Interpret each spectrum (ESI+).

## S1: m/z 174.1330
77.0409 <15%>
79.0567 <17%>
91.0589 <32%> C4H11S+ loss of C5H9N
103.0612 <8%>
106.0676 <24%>
115.0564 <33%>
117.0618 <54%>
118.0705 <48%>
127.0563 <26%>
129.0769 <7%>
130.0697 <100%> C6H12NS+ loss of C3H8
131.0771 <31%>
132.0855 <34%> C6H14NS+ loss of C3H6
143.0653 <11%>
143.0803 <35%>
144.0846 <94%> C7H14NS+ loss of C2H6
145.0882 <20%>
145.0976 <8%>
150.0452 <9%>
157.0912 <7%>
158.1013 <84%> C8H16NS+ loss of CH4
159.1085 <32%>
-> Tentative composition C9H20NS+. This spectrum alone may not be enough to confirm it. It comes off at 10.6 min.

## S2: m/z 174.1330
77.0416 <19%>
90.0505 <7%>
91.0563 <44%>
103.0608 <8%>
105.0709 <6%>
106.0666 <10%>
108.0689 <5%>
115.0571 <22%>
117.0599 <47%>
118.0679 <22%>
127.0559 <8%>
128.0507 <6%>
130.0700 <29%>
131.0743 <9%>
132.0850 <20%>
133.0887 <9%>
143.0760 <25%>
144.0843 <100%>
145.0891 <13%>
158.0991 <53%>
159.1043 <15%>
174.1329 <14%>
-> Losses from the precursor: C3H6 to 132.0850. It comes off at 10.6 min.

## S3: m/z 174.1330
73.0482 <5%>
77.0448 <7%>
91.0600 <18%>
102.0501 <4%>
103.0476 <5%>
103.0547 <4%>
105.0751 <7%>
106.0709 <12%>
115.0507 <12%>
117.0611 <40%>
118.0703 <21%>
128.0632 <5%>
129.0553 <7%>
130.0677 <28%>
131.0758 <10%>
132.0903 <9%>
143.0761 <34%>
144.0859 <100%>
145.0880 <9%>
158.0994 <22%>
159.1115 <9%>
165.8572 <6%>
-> Losses from the precursor: C4H8 to 118.0703, C5H8 to 106.0709. It comes off at 10.6 min.

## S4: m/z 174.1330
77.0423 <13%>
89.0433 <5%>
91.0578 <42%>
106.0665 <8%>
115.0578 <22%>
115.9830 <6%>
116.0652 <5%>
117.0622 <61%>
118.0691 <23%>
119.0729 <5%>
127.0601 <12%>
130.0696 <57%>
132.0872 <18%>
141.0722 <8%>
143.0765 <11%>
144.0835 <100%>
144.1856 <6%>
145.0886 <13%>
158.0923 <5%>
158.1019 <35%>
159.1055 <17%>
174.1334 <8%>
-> Losses from the precursor: C4H8 to 118.0691, C3H9N to 115.0578. It comes off at 10.7 min.

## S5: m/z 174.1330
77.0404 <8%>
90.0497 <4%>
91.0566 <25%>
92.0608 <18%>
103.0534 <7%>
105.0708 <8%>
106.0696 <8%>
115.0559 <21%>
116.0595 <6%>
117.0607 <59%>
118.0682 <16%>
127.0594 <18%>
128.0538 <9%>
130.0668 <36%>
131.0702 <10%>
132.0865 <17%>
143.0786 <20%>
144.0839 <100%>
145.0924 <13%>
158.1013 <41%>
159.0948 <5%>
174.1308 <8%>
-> Losses from the precursor: C3H6 to 132.0865. It comes off at 10.7 min.

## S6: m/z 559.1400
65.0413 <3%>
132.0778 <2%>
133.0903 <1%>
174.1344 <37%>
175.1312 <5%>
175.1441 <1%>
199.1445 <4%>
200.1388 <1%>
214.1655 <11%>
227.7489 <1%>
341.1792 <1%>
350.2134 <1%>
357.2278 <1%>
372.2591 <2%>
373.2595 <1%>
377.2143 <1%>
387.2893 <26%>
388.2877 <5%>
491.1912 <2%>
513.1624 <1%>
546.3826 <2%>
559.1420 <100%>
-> Tentative composition C32H24NaO8+. This scan alone may not settle the call. It comes off at 10.7 min.

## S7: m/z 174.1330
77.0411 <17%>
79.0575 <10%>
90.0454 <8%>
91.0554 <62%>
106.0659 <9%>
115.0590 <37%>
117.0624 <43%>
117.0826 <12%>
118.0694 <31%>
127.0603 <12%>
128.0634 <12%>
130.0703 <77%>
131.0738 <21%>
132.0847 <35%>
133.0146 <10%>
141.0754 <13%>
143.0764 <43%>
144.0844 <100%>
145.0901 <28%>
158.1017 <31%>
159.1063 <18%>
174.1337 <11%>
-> Losses from the precursor: C3H6 to 132.0847, C4H8 to 118.0694, C3H9N to 115.0590. It comes off at 10.7 min.

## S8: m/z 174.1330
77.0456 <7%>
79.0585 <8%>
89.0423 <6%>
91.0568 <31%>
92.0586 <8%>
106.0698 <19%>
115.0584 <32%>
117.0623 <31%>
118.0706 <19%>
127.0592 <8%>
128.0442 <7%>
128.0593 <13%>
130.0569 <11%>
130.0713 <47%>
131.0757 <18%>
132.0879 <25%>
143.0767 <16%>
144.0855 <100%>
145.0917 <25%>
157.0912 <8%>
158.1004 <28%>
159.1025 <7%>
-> Losses from the precursor: C4H8 to 118.0706, C3H9N to 115.0584, C5H8 to 106.0698. It comes off at 10.7 min.

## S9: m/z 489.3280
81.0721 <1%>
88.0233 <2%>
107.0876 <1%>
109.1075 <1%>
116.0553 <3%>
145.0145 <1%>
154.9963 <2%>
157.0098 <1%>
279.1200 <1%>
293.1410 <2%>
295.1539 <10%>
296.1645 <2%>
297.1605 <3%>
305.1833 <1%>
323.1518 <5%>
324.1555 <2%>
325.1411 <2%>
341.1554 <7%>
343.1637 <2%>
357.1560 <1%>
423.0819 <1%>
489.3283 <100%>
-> Fragments with one fitting formula: 145.0145 C5H5O5+. It comes off at 10.7 min.

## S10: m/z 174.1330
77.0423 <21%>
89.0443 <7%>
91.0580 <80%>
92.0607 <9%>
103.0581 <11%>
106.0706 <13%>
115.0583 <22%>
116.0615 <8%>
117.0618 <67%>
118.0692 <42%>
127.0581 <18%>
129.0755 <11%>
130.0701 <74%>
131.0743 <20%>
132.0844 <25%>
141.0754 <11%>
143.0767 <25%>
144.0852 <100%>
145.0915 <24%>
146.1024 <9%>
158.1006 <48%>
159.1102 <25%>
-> Formula candidates: C9H20NS+ 0.47. Losses from the precursor: C2H7N to 129.0755, C4H8 to 118.0692, C3H9N to 115.0583, C5H8 to 106.0706. It comes off at 10.7 min.

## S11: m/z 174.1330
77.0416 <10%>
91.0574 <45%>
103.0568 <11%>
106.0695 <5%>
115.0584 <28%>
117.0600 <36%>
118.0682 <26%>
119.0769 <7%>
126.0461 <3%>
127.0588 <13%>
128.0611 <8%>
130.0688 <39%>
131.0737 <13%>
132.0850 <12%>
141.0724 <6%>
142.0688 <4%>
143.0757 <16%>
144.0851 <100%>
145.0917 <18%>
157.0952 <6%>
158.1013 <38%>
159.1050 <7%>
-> Losses from the precursor: C3H6 to 132.0850, C3H9N to 115.0584. It comes off at 10.7 min.

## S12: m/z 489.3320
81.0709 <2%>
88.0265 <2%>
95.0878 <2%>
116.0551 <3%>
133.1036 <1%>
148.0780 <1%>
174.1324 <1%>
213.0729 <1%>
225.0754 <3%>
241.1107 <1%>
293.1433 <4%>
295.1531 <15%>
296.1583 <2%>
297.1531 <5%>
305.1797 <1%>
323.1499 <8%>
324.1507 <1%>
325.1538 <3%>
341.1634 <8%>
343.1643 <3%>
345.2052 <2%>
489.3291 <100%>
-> Fragments with one fitting formula: 81.0709 C6H9+. It comes off at 10.7 min.

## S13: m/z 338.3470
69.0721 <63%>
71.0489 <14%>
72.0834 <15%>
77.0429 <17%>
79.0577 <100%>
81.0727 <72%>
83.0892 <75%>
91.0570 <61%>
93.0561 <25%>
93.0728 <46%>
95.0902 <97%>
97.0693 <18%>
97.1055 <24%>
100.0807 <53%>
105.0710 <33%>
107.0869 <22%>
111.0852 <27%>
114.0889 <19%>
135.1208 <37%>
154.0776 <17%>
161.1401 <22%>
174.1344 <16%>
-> Fragments with one fitting formula: 107.0869 C8H11+, 105.0710 C8H9+. It comes off at 10.8 min.

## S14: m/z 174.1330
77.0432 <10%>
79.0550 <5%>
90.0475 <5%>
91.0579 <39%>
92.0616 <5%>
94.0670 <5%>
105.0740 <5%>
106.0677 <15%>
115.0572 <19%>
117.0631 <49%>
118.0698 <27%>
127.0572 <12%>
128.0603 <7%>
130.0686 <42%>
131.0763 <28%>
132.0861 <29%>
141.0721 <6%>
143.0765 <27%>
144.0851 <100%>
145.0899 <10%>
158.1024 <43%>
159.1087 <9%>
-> Losses from the precursor: C3H6 to 132.0861, C4H8 to 118.0698. It comes off at 10.8 min.

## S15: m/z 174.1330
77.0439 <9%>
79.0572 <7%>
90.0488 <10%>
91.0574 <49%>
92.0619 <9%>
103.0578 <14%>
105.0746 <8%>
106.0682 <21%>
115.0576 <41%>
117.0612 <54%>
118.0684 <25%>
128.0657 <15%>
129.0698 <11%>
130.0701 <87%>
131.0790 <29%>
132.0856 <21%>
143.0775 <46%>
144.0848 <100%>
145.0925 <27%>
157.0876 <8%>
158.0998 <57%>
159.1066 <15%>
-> Losses from the precursor: C3H6 to 132.0856. It comes off at 10.8 min.

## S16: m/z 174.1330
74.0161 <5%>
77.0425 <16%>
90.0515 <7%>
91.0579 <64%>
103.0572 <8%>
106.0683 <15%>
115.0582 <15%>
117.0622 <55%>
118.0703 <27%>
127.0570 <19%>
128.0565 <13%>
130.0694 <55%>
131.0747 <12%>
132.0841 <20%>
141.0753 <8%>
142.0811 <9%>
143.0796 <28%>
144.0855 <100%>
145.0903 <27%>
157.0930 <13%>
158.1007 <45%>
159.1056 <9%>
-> Formula candidates: C9H20NS+ 0.41. Losses from the precursor: C4H8 to 118.0703, C3H9N to 115.0582. It comes off at 10.8 min.

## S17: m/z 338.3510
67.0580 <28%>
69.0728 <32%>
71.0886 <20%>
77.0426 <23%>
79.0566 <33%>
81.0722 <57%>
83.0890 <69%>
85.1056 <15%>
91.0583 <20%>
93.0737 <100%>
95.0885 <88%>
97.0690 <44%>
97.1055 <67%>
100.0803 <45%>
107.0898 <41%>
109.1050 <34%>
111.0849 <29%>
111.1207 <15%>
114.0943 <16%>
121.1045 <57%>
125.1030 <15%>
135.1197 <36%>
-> No annotation. It comes off at 10.8 min.

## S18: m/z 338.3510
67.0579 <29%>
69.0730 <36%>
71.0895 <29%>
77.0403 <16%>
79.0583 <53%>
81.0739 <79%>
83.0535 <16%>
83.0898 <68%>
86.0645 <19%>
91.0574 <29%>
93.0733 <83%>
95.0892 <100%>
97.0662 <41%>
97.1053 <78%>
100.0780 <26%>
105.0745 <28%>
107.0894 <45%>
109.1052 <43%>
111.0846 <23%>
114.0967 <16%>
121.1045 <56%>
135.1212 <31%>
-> Fragments with one fitting formula: 97.0662 C6H9O+. It comes off at 10.8 min.

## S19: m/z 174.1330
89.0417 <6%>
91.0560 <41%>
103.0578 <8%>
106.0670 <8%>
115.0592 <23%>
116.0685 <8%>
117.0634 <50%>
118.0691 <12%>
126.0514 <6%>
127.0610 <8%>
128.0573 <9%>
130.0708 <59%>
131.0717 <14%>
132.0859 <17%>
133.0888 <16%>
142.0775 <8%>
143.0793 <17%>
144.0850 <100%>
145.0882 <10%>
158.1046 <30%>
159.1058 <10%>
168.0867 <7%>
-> Losses from the precursor: C3H6 to 132.0859, C3H9N to 115.0592. It comes off at 10.8 min.

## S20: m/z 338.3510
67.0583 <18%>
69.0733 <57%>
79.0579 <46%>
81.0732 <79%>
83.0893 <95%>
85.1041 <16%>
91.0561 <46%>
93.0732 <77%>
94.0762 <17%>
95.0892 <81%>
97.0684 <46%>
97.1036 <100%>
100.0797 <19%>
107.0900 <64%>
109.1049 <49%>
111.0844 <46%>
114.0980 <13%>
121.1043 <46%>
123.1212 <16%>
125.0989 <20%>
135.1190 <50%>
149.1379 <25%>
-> No annotation. It comes off at 10.9 min.

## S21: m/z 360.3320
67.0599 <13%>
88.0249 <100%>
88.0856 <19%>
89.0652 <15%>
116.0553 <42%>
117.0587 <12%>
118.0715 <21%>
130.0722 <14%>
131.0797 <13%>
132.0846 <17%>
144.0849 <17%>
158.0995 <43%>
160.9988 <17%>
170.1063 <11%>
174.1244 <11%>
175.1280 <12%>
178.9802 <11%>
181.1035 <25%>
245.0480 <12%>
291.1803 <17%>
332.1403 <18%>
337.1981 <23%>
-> Fragments with one fitting formula: 174.1244 C7H16N3O2+. It comes off at 10.9 min.

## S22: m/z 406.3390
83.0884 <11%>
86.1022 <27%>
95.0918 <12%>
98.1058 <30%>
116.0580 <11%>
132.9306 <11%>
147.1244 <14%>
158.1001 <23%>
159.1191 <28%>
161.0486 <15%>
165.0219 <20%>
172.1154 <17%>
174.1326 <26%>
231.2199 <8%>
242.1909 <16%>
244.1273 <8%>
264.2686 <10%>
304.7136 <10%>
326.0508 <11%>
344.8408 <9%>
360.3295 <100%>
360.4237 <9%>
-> Fragments with one fitting formula: 147.1244 C5H15N4O+. It comes off at 10.9 min.

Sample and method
Organism or sample type: Gaeumannomyces graminis
Instrument: Xevo G2 Q-Tof
Preparation in this study: Extracts from agar cultures analysed by LC-MS on a Xevo G2 Q-Tof, centroid data; three injections per sample.
Study: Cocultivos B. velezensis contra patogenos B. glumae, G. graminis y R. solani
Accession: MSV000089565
